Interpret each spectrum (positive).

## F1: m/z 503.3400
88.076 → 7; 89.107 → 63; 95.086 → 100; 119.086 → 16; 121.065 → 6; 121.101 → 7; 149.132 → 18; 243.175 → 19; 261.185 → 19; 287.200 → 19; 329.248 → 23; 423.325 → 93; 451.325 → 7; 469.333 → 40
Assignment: By mass alone: 149.132 C11H17+, 121.101 C9H13+, 121.065 C8H9O+, 119.086 C9H11+, 95.086 C7H11+, 89.107 C4H13N2+, 88.076 C4H10NO+. Eluted at 4.8 min.

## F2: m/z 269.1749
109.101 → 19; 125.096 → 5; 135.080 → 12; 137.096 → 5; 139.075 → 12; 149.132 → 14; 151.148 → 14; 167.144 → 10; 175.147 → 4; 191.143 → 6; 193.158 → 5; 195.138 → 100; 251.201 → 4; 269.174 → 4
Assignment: C15H25O4+; most likely C15H24O4 as [M+H]+. No structure assigned. Confidence 0.85. Eluted at 4.9 min.
Annotated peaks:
  269.174 = C15H25O4+ (precursor)
  195.138 = C12H19O2+ (loss of C3H6O2)
  193.158 = C13H21O+ (loss of C2H4O3)
  191.143 = C13H19O+ (loss of C2H6O3)
  167.144 = C11H19O+
  151.148 = C11H19+
  149.132 = C11H17+
  139.075 = C8H11O2+
  137.096 = C9H13O+
  135.080 = C9H11O+
  125.096 = C8H13O+
  109.101 = C8H13+

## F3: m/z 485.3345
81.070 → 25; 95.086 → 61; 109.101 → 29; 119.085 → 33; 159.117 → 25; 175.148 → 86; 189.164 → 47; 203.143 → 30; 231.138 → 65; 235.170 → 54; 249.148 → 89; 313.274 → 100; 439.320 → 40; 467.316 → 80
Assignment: Tentative formulas, best first: C22H50N2O7P+ (93% of fragment height). By mass alone: 159.117 C12H15+, 119.085 C9H11+, 109.101 C8H13+, 95.086 C7H11+, 81.070 C6H9+. Eluted at 5.1 min.

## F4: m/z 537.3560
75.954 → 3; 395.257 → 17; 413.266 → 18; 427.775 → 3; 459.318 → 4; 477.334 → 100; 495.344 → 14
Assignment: C32H50NaO5+; most likely C32H50O5 as [M+Na]+. No structure assigned. Confidence 0.86. Eluted at 5.2 min.
Possible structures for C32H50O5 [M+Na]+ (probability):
  Alisol B 23-acetate, CC(=O)OC(CC(C)C1=C2CC(O)C3C4(C)CCC(=O)C(C)(C)C4CCC3(C)C2(C)CC1)C1OC1(C)C 27%
  not listed 73%
Annotated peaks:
  495.344 = C30H48NaO4+ (loss of C2H2O)
  477.334 = C30H46NaO3+ (loss of C2H4O2)
  413.266 = C24H38NaO4+

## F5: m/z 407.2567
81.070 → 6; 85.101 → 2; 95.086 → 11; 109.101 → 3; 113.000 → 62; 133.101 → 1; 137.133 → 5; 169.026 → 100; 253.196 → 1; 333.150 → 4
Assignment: C20H40O6P+; most likely C20H39O6P as [M+H]+. No structure assigned. Confidence 0.80. Eluted at 5.4 min.
Possible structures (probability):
  CCCCCCCCCCCCCCCC(=O)OCC1COP(=O)(OC)O1 as [M+H]+ (in silico) 16%
  CCCCCCCCCCCCCCCC(=O)OCC(O)COP(=O)(O)OC as [M+H-H2O]+ 9%
  not listed 75%
Annotated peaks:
  169.026 = C4H10O5P+
  137.133 = C10H17+
  113.000 = CH6O4P+
  95.086 = C7H11+
  81.070 = C6H9+

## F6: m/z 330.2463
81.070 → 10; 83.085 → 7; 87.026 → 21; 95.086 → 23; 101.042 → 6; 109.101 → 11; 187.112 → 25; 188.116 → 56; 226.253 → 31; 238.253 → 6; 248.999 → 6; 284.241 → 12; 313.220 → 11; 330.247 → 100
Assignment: C18H36NO2S+; most likely C18H35NO2S as [M+H]+. No structure assigned. Likely class: Carboxylic acids and derivatives. This scan alone may not settle the call. Confidence 0.89. Eluted at 5.4 min.
Possible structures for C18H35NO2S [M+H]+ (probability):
  CCCCCCCCCCCCCCC1NC(C(=O)O)CS1 (in silico) 19%
  not listed 81%
Annotated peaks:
  330.247 = C18H36NO2S+ (precursor)
  313.220 = C18H33O2S+ (loss of NH3)
  284.241 = C17H34NS+ (loss of CH2O2)
  238.253 = C16H32N+ (loss of C2H4O2S)
  226.253 = C15H32N+
  109.101 = C8H13+
  101.042 = C5H9S+
  95.086 = C7H11+
  87.026 = C4H7S+
  83.085 = C6H11+
  81.070 = C6H9+

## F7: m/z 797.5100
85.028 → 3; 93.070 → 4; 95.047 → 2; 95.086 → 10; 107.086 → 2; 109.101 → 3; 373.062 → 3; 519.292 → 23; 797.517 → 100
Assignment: By mass alone: 109.101 C8H13+, 107.086 C8H11+, 95.086 C7H11+, 93.070 C7H9+, 85.028 C4H5O2+. Eluted at 6.1 min.

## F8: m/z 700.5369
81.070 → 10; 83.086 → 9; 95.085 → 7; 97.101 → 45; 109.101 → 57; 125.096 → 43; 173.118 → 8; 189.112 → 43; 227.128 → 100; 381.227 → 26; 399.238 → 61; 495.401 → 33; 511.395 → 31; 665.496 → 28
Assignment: Best ion formula, uncertain: C39H74NO9+. Eluted at 6.2 min.
Annotated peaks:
  665.496 = C39H69O8+ (loss of H2O + NH3)
  399.238 = C21H35O7+
  381.227 = C21H33O6+
  227.128 = C12H19O4+
  189.112 = C9H17O4+
  173.118 = C9H17O3+
  125.096 = C8H13O+
  109.101 = C8H13+
  97.101 = C7H13+
  95.085 = C7H11+
  83.086 = C6H11+
  81.070 = C6H9+

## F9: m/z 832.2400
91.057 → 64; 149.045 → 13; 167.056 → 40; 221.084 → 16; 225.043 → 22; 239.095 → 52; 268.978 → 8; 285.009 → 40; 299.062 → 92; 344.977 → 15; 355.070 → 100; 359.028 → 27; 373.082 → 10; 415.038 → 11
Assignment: Reads as siloxane background ion. Confidence 0.95. Eluted at 7.5 min.

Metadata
Sample origin: Cucumis melo
Acquired on: Q Exactive
Preparation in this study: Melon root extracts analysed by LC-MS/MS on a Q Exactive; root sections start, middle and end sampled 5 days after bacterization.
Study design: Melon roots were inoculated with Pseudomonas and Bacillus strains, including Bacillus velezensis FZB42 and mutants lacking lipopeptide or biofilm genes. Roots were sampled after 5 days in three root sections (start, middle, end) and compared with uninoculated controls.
Time: 5 days
Material: root, start section
Study: bacterized roots
